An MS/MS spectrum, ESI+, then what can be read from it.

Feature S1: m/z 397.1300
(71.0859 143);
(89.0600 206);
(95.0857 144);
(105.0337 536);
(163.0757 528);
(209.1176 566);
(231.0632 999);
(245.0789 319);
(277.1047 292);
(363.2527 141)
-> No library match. Candidate ion formulas, none certain: C23H17N4O3+, score 0.15. Fragments with one fitting formula: 95.0857 C7H11+, 89.0600 C4H9O2+, 71.0859 C5H11+. Commonly read as 89.0600 (polyethylene glycol unit), though other structures fit. Observed at 4.0 min.

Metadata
Source: Homo sapiens
MS platform: Q Exactive
Material: feces
Extract: ethanol-water (9:1)
Time: day 4
Method: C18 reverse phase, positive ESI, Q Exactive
Tags: SEED, untargeted metabolomics, fecal
